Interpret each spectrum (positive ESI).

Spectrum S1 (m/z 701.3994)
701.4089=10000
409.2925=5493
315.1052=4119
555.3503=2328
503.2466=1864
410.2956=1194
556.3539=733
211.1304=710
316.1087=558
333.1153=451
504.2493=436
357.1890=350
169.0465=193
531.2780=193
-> Tentatively CCCCCCCCCC(CC(=O)O)OC(=O)CC(CCCCCCC)OC1OC(C)C(O)C(O)C1OC1OC(C)C(O)C(O)C1O or a related isomer (C34H62O13, [M+Na]+). Likely class: Fatty Acyls. Elutes at 17.7 min.
Annotated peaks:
701.4089 precursor
555.3503 C28H52NaO9+ (loss of C6H10O4)
Candidates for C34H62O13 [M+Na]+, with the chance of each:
CCCCCCCCCC(CC(=O)O)OC(=O)CC(CCCCCCC)OC1OC(C)C(O)C(O)C1OC1OC(C)C(O)C(O)C1O 0.38
other 0.62

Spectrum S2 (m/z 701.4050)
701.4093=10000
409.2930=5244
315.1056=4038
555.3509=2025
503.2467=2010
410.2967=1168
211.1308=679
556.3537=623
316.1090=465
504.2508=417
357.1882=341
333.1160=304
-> Tentatively CCCCCCCCCC(CC(=O)O)OC(=O)CC(CCCCCCC)OC1OC(C)C(O)C(O)C1OC1OC(C)C(O)C(O)C1O or a related isomer (C34H62O13, [M+Na]+). Elutes at 17.7 min.
Annotated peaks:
701.4093 precursor
555.3509 C28H52NaO9+ (loss of C6H10O4)
Candidates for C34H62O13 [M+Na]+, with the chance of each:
CCCCCCCCCC(CC(=O)O)OC(=O)CC(CCCCCCC)OC1OC(C)C(O)C(O)C1OC1OC(C)C(O)C(O)C1O 0.38
other 0.62

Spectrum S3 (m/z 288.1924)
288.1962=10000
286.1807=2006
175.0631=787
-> Ion formula probably C18H26NO2+. A better scan would help confirm this. Elutes at 17.8 min.

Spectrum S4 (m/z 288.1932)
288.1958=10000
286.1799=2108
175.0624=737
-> Ion formula probably C18H26NO2+. A better scan would help confirm this. Elutes at 18.1 min.

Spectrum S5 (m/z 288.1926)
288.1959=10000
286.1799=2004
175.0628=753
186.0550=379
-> Ion formula probably C18H26NO2+. Elutes at 18.2 min.

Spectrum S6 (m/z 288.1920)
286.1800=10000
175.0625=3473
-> Ion formula probably C18H26NO2+. A better scan would help confirm this. Elutes at 18.3 min.

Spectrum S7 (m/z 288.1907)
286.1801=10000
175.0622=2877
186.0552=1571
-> Ion formula probably C18H26NO2+. Elutes at 18.4 min.

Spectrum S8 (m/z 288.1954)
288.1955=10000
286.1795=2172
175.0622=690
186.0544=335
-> Ion formula probably C18H26NO2+. A better scan would help confirm this. Elutes at 18.9 min.

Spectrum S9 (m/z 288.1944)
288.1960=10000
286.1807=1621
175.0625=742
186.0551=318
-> Ion formula probably C18H26NO2+. Elutes at 19.0 min.

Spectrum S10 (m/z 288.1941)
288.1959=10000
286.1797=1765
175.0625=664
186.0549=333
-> Ion formula probably C18H26NO2+. Elutes at 19.0 min.

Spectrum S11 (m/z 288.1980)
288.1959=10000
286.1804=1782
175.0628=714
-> Ion formula probably C18H26NO2+. Elutes at 19.1 min.

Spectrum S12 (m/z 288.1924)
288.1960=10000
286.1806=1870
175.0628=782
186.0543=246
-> Ion formula probably C18H26NO2+. Elutes at 19.2 min.

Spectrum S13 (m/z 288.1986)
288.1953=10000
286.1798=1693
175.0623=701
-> Ion formula probably C18H26NO2+. Elutes at 19.2 min.

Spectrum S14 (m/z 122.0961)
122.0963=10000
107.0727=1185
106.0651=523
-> Likely formula C8H11N ([M+H]+, ion C8H12N+). Elutes at 19.7 min.
Annotated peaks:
122.0963 precursor
106.0651 C7H8N+ (loss of CH4)
Candidates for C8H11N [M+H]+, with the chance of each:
N,N-Dimethylaniline, CN(C)c1ccccc1 0.44
5-Ethyl-2-methylpyridine, CCc1ccc(C)nc1 0.03
2-propan-2-ylpyridine, CC(C)c1ccccn1 0.03
other 0.50

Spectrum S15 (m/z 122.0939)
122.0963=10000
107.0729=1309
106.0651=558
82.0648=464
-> Likely formula C8H11N ([M+H]+, ion C8H12N+). Elutes at 19.8 min.
Annotated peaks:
122.0963 precursor
106.0651 C7H8N+ (loss of CH4)
82.0648 C5H8N+ (loss of C3H4)
Candidates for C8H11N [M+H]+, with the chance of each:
N,N-Dimethylaniline, CN(C)c1ccccc1 0.12
2,4,6-Trimethylpyridine, Cc1cc(C)nc(C)c1 0.06
2,4-Dimethylaniline, Cc1ccc(N)c(C)c1 0.04
3,5-Xylidine, Cc1cc(C)cc(N)c1 0.04
other 0.74

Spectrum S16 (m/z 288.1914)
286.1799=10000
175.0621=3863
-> Ion formula probably C18H26NO2+. A better scan would help confirm this. Elutes at 19.8 min.

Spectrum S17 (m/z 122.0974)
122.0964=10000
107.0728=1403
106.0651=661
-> Likely formula C8H11N ([M+H]+, ion C8H12N+). Likely class: Pyridines and derivatives. Elutes at 19.8 min.
Annotated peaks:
122.0964 precursor
106.0651 C7H8N+ (loss of CH4)
Candidates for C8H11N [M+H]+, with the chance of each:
2,4,6-Trimethylpyridine, Cc1cc(C)nc(C)c1 0.34
2,3,6-trimethylpyridine, Cc1ccc(C)c(C)n1 0.03
other 0.63

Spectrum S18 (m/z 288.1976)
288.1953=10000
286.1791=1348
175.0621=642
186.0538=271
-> Likely calcium adduct ion: CaC17H30N+. Elutes at 19.8 min.

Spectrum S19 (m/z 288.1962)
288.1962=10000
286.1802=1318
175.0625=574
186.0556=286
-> Ion formula probably C18H26NO2+. A better scan would help confirm this. Elutes at 19.9 min.

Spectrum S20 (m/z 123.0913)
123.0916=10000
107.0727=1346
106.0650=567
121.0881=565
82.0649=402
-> Likely formula C7H10N2 ([M+H]+, ion C7H11N2+). Elutes at 19.9 min.
Annotated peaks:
106.0650 C7H8N+ (loss of NH3)
82.0649 C5H8N+ (loss of C2H3N)
Candidates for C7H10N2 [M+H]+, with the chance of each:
(3-methylphenyl)hydrazine, Cc1cccc(NN)c1 0.15
(4-methylphenyl)hydrazine, Cc1ccc(NN)cc1 0.05
1-methyl-1-phenylhydrazine, CN(N)c1ccccc1 0.05
other 0.75

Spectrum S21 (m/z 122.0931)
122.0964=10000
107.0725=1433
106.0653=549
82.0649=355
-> Likely formula C8H11N ([M+H]+, ion C8H12N+). Elutes at 20.0 min.
Annotated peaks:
122.0964 precursor
106.0653 C7H8N+ (loss of CH4)
82.0649 C5H8N+ (loss of C3H4)
Candidates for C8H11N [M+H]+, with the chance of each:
N,N-Dimethylaniline, CN(C)c1ccccc1 0.12
2,4,6-Trimethylpyridine, Cc1cc(C)nc(C)c1 0.06
2,4-Dimethylaniline, Cc1ccc(N)c(C)c1 0.04
3,5-Xylidine, Cc1cc(C)cc(N)c1 0.04
other 0.74

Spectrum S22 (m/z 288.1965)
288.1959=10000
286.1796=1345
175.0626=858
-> Ion formula probably C18H26NO2+. Elutes at 20.0 min.

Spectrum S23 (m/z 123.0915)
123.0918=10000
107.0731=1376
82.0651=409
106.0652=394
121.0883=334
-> Likely formula C7H10N2 ([M+H]+, ion C7H11N2+). Elutes at 20.0 min.
Annotated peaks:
106.0652 C7H8N+ (loss of NH3)
82.0651 C5H8N+ (loss of C2H3N)
Candidates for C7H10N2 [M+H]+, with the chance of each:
1-methyl-1-phenylhydrazine, CN(N)c1ccccc1 0.16
(4-methylphenyl)hydrazine, Cc1ccc(NN)cc1 0.11
other 0.73

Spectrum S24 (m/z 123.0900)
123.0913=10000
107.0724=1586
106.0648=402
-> Likely formula C7H10N2 ([M+H]+, ion C7H11N2+). A better scan would help confirm this. Elutes at 20.1 min.
Annotated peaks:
123.0913 precursor
106.0648 C7H8N+ (loss of NH3)
Candidates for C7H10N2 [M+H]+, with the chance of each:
(3-methylphenyl)hydrazine, Cc1cccc(NN)c1 0.12
(4-methylphenyl)hydrazine, Cc1ccc(NN)cc1 0.04
1-methyl-1-phenylhydrazine, CN(N)c1ccccc1 0.04
other 0.80

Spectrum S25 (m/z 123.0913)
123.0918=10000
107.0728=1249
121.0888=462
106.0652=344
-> Ion formula probably C7H11N2+. Elutes at 20.2 min.
Annotated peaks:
106.0652 C7H8N+ (loss of NH3)

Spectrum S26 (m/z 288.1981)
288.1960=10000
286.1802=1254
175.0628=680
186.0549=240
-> Likely calcium adduct ion: CaC17H30N+. Elutes at 20.2 min.

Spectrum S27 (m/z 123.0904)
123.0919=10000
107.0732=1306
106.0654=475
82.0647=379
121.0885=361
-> Likely formula C7H10N2 ([M+H]+, ion C7H11N2+). Elutes at 20.2 min.
Annotated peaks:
106.0654 C7H8N+ (loss of NH3)
82.0647 C5H8N+ (loss of C2H3N)
Candidates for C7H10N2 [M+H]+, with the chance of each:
1-methyl-1-phenylhydrazine, CN(N)c1ccccc1 0.16
(4-methylphenyl)hydrazine, Cc1ccc(NN)cc1 0.11
other 0.73

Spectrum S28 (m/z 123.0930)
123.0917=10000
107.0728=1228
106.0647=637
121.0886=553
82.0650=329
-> Likely formula C7H10N2 ([M+H]+, ion C7H11N2+). Elutes at 20.5 min.
Annotated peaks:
106.0647 C7H8N+ (loss of NH3)
82.0650 C5H8N+ (loss of C2H3N)
Candidates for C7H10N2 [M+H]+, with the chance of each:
(3-methylphenyl)hydrazine, Cc1cccc(NN)c1 0.11
(4-methylphenyl)hydrazine, Cc1ccc(NN)cc1 0.05
1-methyl-1-phenylhydrazine, CN(N)c1ccccc1 0.04
other 0.80

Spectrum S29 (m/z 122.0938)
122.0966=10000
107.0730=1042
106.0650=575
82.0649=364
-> Likely formula C8H11N ([M+H]+, ion C8H12N+). Elutes at 20.6 min.
Annotated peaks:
122.0966 precursor
106.0650 C7H8N+ (loss of CH4)
82.0649 C5H8N+ (loss of C3H4)
Candidates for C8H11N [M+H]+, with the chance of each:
N,N-Dimethylaniline, CN(C)c1ccccc1 0.12
2,4,6-Trimethylpyridine, Cc1cc(C)nc(C)c1 0.06
2,4-Dimethylaniline, Cc1ccc(N)c(C)c1 0.04
3,5-Xylidine, Cc1cc(C)cc(N)c1 0.04
other 0.74

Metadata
Species: Pseudomonas aeruginosa
Acquired on: maXis
Strain: PA14
Method: positive mode MS/MS, maXis
Project: Pseudomonas aeruginosa pooled metabolite extracts
